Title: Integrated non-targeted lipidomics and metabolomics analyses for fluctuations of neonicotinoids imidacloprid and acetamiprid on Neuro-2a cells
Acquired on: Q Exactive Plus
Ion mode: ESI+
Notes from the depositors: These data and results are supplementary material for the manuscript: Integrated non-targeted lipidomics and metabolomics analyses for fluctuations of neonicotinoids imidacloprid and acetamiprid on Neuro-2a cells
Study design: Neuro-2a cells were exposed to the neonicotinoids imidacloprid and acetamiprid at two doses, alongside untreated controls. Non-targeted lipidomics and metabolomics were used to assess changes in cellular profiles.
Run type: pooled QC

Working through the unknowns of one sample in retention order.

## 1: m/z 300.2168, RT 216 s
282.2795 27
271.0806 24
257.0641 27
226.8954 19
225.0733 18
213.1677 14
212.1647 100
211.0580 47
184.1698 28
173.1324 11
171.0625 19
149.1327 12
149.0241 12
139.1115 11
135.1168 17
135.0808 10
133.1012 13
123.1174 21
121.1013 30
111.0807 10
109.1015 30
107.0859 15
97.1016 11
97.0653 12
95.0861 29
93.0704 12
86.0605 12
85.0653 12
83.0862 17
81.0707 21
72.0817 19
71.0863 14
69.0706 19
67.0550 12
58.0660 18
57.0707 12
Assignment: Assigned ions: 212.1647 C12H22NO2+, 121.1013 C9H13+, 109.1015 C8H13+. Tentative composition C16H30NO4+. Estimated probability 0.80.

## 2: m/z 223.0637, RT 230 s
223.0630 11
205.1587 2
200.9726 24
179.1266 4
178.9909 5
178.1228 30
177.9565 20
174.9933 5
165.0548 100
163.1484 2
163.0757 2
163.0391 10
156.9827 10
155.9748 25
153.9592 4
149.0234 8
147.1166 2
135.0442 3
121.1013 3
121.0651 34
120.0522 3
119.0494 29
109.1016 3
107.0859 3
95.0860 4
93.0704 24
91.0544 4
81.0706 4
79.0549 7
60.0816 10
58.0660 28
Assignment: Low-mass fragments fit 121.0651 C8H9O+, 93.0704 C7H9+, 79.0549 C6H7+. No confident formula. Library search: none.

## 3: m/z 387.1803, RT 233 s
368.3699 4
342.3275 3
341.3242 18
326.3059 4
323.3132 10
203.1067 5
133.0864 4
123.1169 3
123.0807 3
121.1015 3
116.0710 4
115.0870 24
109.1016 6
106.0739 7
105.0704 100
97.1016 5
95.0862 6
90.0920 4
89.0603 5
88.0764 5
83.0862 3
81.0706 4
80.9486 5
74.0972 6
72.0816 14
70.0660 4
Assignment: Fragment formulas: 203.1067 C13H15O2+, 109.1016 C8H13+, 105.0704 C8H9+, 97.1016 C7H13+, 95.0862 C7H11+, 81.0706 C6H9+. Tentative composition C22H27O6+. Estimated probability 0.59.
Candidates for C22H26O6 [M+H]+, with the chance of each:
  Cc1ccc(C2OC3COC(c4ccc(C)cc4)OC3C(C(O)CO)O2)cc1 (49%)
  not listed (51%)

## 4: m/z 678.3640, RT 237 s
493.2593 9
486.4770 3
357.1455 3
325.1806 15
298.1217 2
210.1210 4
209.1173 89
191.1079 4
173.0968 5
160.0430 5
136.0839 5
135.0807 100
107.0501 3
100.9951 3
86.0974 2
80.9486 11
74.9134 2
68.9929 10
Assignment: Peaks explained: 493.2593 C30H37O6+, 325.1806 C21H25O3+, 209.1173 C12H17O3+, 135.0807 C9H11O+. Tentatively CC(C)(c1ccc(OCC(O)CO)cc1)c1ccc(OCC(O)COc2ccc(C(C)(C)c3ccc(OCC(O)CO)cc3)cc2)cc1 (C39H48O9, [M+NH4]+). Estimated probability 0.55.
Candidates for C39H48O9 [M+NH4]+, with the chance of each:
  CC(C)(c1ccc(OCC(O)CO)cc1)c1ccc(OCC(O)COc2ccc(C(C)(C)c3ccc(OCC(O)CO)cc3)cc2)cc1 (55%)
  COC(O)COc1ccc(C(C)(C)c2ccc(OCC(O)COc3ccc(C(C)(C)c4ccc(OCC(O)OC)cc4)cc3)cc2)cc1 (9%)
  not listed (36%)

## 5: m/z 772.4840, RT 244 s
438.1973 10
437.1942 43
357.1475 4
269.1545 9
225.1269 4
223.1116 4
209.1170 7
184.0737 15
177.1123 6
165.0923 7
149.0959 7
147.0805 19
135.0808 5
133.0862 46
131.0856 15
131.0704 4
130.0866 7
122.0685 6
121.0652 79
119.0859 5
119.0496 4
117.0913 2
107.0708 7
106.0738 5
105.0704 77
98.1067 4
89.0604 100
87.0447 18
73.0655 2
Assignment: Low-mass fragments fit 133.0862 C6H13O3+, 121.0652 C8H9O+, 105.0704 C8H9+, 89.0604 C4H9O2+, 87.0447 C4H7O2+. No confident formula. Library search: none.

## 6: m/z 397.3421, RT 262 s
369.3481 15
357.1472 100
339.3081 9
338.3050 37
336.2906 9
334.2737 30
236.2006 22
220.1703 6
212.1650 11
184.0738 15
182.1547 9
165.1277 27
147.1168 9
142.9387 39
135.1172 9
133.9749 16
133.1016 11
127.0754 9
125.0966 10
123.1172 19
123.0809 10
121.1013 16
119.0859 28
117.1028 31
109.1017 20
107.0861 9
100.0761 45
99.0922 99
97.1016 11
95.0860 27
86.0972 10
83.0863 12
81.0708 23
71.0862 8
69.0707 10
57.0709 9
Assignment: Precursor loses CO to 369.3481. Low-mass fragments fit 119.0859 C9H11+, 117.1028 C5H13N2O+, 100.0761 C5H10NO+, 99.0922 C5H11N2+, 95.0860 C7H11+. No confident formula. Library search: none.

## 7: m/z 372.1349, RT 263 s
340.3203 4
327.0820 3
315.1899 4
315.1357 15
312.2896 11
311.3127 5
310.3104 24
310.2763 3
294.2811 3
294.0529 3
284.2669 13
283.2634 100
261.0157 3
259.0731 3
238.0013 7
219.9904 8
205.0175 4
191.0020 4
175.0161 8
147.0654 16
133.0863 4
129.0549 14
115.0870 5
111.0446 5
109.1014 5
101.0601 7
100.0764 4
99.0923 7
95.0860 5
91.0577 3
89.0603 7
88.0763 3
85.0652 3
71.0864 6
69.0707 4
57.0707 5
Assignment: Low-mass fragments fit 129.0549 C6H9O3+, 109.1014 C8H13+, 101.0601 C5H9O2+, 99.0923 C5H11N2+, 89.0603 C4H9O2+. No confident formula. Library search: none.

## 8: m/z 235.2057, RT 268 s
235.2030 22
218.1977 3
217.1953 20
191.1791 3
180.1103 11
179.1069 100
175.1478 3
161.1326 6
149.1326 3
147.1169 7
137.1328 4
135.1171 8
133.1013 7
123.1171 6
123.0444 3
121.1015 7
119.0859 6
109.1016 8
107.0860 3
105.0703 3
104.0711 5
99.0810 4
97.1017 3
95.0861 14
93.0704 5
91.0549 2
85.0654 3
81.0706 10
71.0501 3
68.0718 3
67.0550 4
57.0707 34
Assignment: Precursor loses H2O to 217.1953. The ion is C16H27O+.

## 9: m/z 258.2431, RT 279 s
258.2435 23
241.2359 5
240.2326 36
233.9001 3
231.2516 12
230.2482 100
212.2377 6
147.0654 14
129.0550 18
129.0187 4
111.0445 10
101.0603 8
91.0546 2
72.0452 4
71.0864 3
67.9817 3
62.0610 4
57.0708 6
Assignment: Precursor loses H2O to 240.2326, CO to 230.2482. Ion C15H32NO2+, likely [M+H]+ of C15H31NO2; structure open. Estimated probability 0.84.

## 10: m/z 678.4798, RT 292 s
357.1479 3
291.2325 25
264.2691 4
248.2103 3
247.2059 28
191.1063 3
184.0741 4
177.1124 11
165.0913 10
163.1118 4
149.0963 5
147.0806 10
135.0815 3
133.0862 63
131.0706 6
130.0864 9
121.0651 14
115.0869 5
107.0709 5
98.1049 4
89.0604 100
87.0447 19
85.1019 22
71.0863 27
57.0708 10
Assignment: Fragment formulas: 247.2059 C17H27O+, 133.0862 C6H13O3+, 89.0604 C4H9O2+. [M+NH4]+ of C35H64O11; a weak lead is CC(C)CCCCCCc1ccc(OCCOCCOCCOCCOCCOCCOCCOCCOCCOCCO)cc1 or something close to it. Estimated probability 0.52.
Candidates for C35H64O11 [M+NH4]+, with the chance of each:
  CCCCCCCCCc1ccc(OCCOCCOCCOCCOCCOCCOCCOCCOCCOCCO)cc1 (29%)
  CCCCCCC(C)(C)c1ccc(OCCOCCOCCOCCOCCOCCOCCOCCOCCOCCO)cc1 (14%)
  CC(C)C(C)CC(C)(C)c1ccc(OCCOCCOCCOCCOCCOCCOCCOCCOCCOCCO)cc1 (6%)
  CC(C)CCCCCCc1ccc(OCCOCCOCCOCCOCCOCCOCCOCCOCCOCCO)cc1 (3%)
  not listed (48%)

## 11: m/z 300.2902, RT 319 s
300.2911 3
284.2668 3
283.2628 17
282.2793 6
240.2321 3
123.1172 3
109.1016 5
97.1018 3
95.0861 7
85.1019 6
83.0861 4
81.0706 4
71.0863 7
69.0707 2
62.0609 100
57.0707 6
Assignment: Peaks explained: 95.0861 C7H11+, 71.0863 C5H11+, 62.0609 C2H8NO+. [M+H]+ of C18H37NO2; probably Palmitoylethanolamide, CCCCCCCCCCCCCCCC(=O)NCCO or a near isomer. Class: Organonitrogen compounds. Estimated probability 0.87.
Candidates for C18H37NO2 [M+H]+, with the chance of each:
  Palmitoylethanolamide, CCCCCCCCCCCCCCCC(=O)NCCO (87%)
  not listed (13%)

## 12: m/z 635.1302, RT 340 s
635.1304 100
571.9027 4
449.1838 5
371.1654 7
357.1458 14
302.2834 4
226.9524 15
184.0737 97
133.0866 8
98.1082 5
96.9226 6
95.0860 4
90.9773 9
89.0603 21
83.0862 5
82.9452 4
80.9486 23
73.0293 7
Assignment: Low-mass fragments fit 133.0866 C6H13O3+, 89.0603 C4H9O2+, 73.0293 C3H5O2+. No confident formula. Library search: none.

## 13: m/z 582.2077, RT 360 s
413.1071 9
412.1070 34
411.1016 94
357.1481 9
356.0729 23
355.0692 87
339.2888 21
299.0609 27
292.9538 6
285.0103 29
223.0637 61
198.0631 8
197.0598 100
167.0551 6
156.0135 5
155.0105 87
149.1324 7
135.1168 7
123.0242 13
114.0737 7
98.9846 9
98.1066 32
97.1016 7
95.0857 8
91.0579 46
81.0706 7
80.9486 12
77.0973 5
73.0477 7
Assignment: Low-mass fragments fit 149.1324 C11H17+, 135.1168 C10H15+, 97.1016 C7H13+, 95.0857 C7H11+, 81.0706 C6H9+. No confident formula. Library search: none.

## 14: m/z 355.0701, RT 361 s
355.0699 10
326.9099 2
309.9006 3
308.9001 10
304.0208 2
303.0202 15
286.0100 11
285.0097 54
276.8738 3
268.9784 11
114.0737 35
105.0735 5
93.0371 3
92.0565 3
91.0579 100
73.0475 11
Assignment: Reads as siloxane background ion. Estimated probability 0.95.

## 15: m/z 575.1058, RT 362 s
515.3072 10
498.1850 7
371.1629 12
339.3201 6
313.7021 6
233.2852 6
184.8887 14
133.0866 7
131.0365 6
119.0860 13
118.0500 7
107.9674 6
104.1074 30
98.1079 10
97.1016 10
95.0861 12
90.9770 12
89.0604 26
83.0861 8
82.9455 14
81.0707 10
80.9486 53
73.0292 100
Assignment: Low-mass fragments fit 119.0860 C9H11+, 104.1074 C5H14NO+, 95.0861 C7H11+, 89.0604 C4H9O2+, 73.0292 C3H5O2+. No confident formula. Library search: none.

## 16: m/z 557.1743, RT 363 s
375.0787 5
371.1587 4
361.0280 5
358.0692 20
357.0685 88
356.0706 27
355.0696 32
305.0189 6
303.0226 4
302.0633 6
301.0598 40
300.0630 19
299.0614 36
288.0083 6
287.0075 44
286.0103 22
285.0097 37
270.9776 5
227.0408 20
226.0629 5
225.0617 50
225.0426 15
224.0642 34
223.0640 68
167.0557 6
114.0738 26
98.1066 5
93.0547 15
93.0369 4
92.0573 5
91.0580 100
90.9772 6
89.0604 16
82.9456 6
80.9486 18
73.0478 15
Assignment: Low-mass fragments fit 93.0547 C3H9O3+, 89.0604 C4H9O2+. No confident formula. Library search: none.
